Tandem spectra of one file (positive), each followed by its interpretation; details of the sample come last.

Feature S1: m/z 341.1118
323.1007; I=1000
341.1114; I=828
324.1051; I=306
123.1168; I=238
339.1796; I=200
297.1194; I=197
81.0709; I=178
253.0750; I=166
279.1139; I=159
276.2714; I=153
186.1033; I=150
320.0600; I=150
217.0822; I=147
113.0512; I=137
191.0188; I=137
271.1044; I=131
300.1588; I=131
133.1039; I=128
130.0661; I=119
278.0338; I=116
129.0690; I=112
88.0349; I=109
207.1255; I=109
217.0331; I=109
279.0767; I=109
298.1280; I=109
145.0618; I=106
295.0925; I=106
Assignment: Ion formula C16H18N2NaO5+; adduct and structure open. Another ion of the same compound would help confirm this. Eluted at 212 s.

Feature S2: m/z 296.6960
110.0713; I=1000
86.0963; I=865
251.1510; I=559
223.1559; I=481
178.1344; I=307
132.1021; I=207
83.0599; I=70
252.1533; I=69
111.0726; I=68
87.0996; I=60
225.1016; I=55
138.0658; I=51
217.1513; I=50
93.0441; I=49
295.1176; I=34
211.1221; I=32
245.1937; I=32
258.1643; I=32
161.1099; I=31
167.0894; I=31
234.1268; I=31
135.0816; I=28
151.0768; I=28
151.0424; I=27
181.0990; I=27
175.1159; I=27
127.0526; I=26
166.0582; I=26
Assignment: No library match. No confident formula. Low-mass fragments fit 86.0963 C5H12N+, 83.0599 C4H7N2+. Possible markers: 86.0963 (leucine or isoleucine immonium). Eluted at 214 s.

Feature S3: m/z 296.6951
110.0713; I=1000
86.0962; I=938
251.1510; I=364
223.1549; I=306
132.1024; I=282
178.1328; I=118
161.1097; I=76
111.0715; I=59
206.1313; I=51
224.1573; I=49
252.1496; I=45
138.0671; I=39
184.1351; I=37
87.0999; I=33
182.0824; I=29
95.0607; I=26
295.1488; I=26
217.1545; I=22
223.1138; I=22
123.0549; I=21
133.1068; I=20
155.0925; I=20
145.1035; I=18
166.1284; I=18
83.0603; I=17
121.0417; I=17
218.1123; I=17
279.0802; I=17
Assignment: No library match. No confident formula. Low-mass fragments fit 86.0962 C5H12N+. Possible markers: 86.0962 (leucine or isoleucine immonium). Eluted at 215 s.

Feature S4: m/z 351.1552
205.0979; I=1000 <C11H13N2O2+>
207.1148; I=587
206.1023; I=409
351.1538; I=343 <C17H23N2O6+ (precursor)>
333.1485; I=241
163.0884; I=237
191.0840; I=211
190.0868; I=199 <C11H12NO2+>
188.1033; I=155
162.0836; I=151
136.0800; I=118
187.0876; I=116 <C11H11N2O+>
129.0289; I=105 <C4H5N2O3+>
135.0918; I=105 <C8H11N2+>
137.0811; I=104 <C5H13O4+>
179.1201; I=104
286.1744; I=100
172.1028; I=98
93.0697; I=81 <C7H9+>
159.0890; I=81
171.0826; I=77
337.2242; I=76
147.0446; I=74 <C9H7O2+>
177.1056; I=74
216.0960; I=69
86.0937; I=67
194.0786; I=67
205.0445; I=67
Assignment: Best ion formula, uncertain: C17H23N2O6+. (p = 0.72). Eluted at 217 s.

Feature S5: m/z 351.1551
351.1559; I=1000 <C17H23N2O6+ (precursor)>
205.0981; I=874 <C11H13N2O2+>
207.1134; I=477 <C11H15N2O2+>
206.1042; I=415
333.1464; I=220
190.0864; I=204 <C11H12NO2+>
163.0844; I=169
177.1025; I=169 <C10H13N2O+>
208.1126; I=145 <C15H14N+>
162.0817; I=139
136.0741; I=99
187.0875; I=99 <C11H11N2O+>
164.0956; I=80
315.1328; I=74
189.0915; I=65 <C12H13O2+>
160.0771; I=58
188.0673; I=53
178.1160; I=53
184.0728; I=53
135.0912; I=44 <C8H11N2+>
220.9678; I=43
349.1699; I=42
83.0631; I=39
248.0983; I=39
125.0606; I=37 <C7H9O2+>
216.1039; I=37
150.1329; I=36
86.0992; I=35
Assignment: Ion C17H23N2O6+, likely [M+H]+ of C17H22N2O6; structure open. (p = 0.76). Eluted at 218 s.

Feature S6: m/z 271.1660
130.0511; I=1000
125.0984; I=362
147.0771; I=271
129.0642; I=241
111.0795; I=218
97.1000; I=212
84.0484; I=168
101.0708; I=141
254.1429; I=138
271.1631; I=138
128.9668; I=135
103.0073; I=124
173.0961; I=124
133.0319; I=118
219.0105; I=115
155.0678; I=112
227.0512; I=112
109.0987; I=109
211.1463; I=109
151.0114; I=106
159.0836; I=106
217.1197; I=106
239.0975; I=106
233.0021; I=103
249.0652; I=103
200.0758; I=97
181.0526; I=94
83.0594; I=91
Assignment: Best ion formula, uncertain: C13H23N2O4+. Eluted at 218 s.

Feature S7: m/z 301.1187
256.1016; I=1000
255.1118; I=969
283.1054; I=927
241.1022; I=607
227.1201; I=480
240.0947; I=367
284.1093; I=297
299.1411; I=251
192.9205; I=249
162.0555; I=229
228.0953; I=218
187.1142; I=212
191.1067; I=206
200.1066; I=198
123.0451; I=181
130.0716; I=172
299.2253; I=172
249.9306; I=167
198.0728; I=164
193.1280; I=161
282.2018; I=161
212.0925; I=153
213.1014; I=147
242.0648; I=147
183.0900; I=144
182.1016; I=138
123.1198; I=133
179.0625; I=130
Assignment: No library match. No confident formula. Eluted at 219 s.

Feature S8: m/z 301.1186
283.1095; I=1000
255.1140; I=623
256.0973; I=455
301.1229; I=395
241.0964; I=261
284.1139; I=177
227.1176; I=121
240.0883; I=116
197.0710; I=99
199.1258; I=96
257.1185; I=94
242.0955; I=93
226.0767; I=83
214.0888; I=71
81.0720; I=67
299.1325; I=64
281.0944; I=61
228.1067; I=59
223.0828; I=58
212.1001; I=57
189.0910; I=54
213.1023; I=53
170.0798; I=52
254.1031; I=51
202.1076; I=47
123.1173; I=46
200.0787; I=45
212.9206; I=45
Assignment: Ion formula C16H17N2O4+; adduct and structure open. A better scan would help confirm this. Eluted at 220 s.

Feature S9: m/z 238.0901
238.0904; I=1000 <C12H16NO2S+ (precursor)>
134.0968; I=363 <C9H12N+>
192.0867; I=169
146.0958; I=105 <C10H12N+ (C2H4O2S lost)>
88.0398; I=100 <C3H6NO2+>
158.0969; I=99 <C11H12N+ (CH4O2S lost)>
107.0851; I=84 <C8H11+>
119.0854; I=75 <C9H11+>
145.0894; I=75 <C10H11N+•>
149.0425; I=72 <C9H9S+ (C3H7NO2 lost)>
151.0582; I=64 <C9H11S+ (C3H5NO2 lost)>
159.1076; I=41
132.0114; I=37 <C4H6NO2S+>
86.0055; I=36 <C3H4NS+>
133.1029; I=35
179.0696; I=30
166.0647; I=29 <C12H8N+ (H8O2S lost)>
135.0979; I=28
86.9878; I=26
193.0907; I=25
175.0577; I=23 <C11H11S+ (CH5NO2 lost)>
222.1018; I=23
93.0699; I=20 <C7H9+>
131.0369; I=20
121.0342; I=18
128.0632; I=18
90.0010; I=18 <C2H4NOS+>
132.0853; I=18
Assignment: Best ion formula, uncertain: C12H16NO2S+. Likely class: Carboxylic acids and derivatives. (p = 0.55). Eluted at 220 s.

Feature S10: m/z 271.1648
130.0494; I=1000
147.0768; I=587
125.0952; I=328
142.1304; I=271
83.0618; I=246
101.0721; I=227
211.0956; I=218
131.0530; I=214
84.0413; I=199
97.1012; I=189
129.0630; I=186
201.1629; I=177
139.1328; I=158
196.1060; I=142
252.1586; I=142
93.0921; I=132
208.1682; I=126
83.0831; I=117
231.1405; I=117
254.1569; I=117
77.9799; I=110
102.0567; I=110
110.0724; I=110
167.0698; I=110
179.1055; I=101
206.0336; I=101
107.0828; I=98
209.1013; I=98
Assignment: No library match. No confident formula. Low-mass fragments fit 147.0768 C5H11N2O3+, 130.0494 C5H8NO3+, 97.1012 C7H13+. Eluted at 221 s.

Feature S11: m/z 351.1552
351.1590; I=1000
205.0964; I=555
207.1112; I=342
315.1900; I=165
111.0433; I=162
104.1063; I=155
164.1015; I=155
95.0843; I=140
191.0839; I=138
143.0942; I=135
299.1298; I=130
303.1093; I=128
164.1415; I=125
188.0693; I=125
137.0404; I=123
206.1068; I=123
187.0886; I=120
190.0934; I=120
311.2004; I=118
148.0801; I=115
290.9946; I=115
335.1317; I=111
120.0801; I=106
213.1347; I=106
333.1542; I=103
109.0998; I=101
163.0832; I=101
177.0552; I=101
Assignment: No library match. No confident formula. Mass differences fit C6H10O4 to 205.0964. Eluted at 221 s.

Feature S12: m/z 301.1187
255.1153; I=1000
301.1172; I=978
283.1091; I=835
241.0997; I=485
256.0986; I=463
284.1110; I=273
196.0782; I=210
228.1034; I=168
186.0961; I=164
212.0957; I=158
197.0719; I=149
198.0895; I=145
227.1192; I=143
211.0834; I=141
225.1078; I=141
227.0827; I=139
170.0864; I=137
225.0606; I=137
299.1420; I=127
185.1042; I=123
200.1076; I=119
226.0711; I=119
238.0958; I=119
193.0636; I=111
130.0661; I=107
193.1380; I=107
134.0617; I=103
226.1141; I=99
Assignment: Best ion formula, uncertain: C16H17N2O4+. Eluted at 222 s.

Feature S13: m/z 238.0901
238.0901; I=1000 <C12H16NO2S+ (precursor)>
134.0968; I=288 <C9H12N+>
192.0839; I=114 <C11H14NS+ (CH2O2 lost)>
88.0392; I=48 <C3H6NO2+>
107.0852; I=45 <C8H11+>
145.0893; I=45 <C10H11N+•>
158.0956; I=38 <C11H12N+ (CH4O2S lost)>
149.0419; I=36 <C9H9S+ (C3H7NO2 lost)>
151.0574; I=34 <C9H11S+ (C3H5NO2 lost)>
146.0950; I=31
119.0870; I=29
193.0866; I=24
135.0990; I=22
86.0083; I=15
175.0588; I=12
159.1017; I=11
132.0096; I=10
216.0970; I=10
194.0928; I=7
144.0840; I=7
86.9906; I=7
76.0224; I=6
191.0528; I=6
87.0083; I=6
120.0887; I=6
91.0547; I=5
215.7983; I=5
Assignment: Tentatively 2-(3,4-dimethylphenyl)-1,3-thiazolidine-4-carboxylic acid, Cc1ccc(C2NC(C(=O)O)CS2)cc1C or a related isomer (C12H15NO2S, [M+H]+). (p = 0.51). Eluted at 223 s.
Candidates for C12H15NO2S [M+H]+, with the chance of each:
  2-(3,5-dimethylphenyl)-1,3-thiazolidine-4-carboxylic acid, Cc1cc(C)cc(C2NC(C(=O)O)CS2)c1, p=0.30
  2-(3,4-dimethylphenyl)-1,3-thiazolidine-4-carboxylic acid, Cc1ccc(C2NC(C(=O)O)CS2)cc1C, p=0.27
  2-(2,5-dimethylphenyl)-1,3-thiazolidine-4-carboxylic acid, Cc1ccc(C)c(C2NC(C(=O)O)CS2)c1, p=0.03
  not listed, p=0.40

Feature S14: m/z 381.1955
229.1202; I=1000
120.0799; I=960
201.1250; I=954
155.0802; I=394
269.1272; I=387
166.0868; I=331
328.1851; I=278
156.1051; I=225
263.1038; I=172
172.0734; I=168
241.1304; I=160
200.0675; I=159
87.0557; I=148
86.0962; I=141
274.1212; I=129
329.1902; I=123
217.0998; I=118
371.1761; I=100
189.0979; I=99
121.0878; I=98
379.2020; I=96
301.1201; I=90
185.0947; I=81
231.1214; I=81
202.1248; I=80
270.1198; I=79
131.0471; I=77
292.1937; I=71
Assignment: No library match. No confident formula. Low-mass fragments fit 166.0868 C9H12NO2+, 87.0557 C3H7N2O+, 86.0962 C5H12N+. Eluted at 223 s.

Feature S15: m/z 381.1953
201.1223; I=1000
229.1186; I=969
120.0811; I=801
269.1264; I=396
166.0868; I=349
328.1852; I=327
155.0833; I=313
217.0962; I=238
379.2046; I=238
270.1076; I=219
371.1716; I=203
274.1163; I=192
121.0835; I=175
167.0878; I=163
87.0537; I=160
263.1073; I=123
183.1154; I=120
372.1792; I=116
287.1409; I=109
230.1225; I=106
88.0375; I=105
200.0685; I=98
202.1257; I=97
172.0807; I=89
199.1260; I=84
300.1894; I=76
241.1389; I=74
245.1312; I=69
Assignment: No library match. No confident formula. Low-mass fragments fit 166.0868 C9H12NO2+, 120.0811 C8H10N+. Possible markers: 120.0811 (phenylalanine immonium). Eluted at 224 s.

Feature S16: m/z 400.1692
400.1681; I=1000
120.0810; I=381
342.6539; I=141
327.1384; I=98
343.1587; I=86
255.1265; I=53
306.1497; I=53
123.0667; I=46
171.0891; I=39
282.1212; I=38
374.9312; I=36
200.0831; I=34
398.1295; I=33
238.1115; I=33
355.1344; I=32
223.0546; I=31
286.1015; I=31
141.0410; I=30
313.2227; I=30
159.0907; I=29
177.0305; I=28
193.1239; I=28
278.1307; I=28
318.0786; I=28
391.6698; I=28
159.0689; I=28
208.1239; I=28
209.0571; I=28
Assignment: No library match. No confident formula. Low-mass fragments fit 123.0667 C5H7N4+, 120.0810 C8H10N+. Possible markers: 120.0810 (phenylalanine immonium). Eluted at 224 s.

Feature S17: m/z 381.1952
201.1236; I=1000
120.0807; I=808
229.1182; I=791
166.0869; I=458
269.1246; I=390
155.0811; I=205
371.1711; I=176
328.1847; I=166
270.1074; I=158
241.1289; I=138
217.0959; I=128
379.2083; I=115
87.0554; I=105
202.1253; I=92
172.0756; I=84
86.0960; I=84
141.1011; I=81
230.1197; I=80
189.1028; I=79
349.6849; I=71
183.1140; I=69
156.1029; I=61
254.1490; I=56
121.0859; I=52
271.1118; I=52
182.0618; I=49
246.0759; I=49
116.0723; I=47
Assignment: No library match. No confident formula. Low-mass fragments fit 166.0869 C9H12NO2+, 120.0807 C8H10N+, 87.0554 C3H7N2O+, 86.0960 C5H12N+. Possible markers: 120.0807 (phenylalanine immonium). Eluted at 225 s.

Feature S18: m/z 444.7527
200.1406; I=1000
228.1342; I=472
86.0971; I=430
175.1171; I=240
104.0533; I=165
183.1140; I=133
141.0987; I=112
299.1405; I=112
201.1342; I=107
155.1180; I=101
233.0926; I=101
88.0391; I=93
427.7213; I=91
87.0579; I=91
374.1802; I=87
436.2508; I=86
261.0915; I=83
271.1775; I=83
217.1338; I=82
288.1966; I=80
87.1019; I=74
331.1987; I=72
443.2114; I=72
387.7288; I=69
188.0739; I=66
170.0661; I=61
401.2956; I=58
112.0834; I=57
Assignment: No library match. No confident formula. Low-mass fragments fit 155.1180 C8H15N2O+, 88.0391 C3H6NO2+. Eluted at 227 s.

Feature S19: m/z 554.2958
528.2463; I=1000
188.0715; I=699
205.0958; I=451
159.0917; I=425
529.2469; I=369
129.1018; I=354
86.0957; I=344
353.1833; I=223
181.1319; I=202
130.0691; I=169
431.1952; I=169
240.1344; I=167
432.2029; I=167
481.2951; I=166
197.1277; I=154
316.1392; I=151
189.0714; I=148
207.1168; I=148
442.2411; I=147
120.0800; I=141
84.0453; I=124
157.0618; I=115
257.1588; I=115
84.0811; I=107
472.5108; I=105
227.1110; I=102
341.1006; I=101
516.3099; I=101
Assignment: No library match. No confident formula. Low-mass fragments fit 159.0917 C10H11N2+, 84.0811 C5H10N+. Possible markers: 159.0917 (tryptophan immonium). Eluted at 227 s.

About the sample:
Organism: Homo sapiens
MS platform: maXis 4G
Preparation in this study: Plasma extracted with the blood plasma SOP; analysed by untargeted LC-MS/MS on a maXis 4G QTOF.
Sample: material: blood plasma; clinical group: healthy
Data set: Nobel twin study blood plasma
Keywords: blood, serum, twins, NAFLD, Cirrhosis
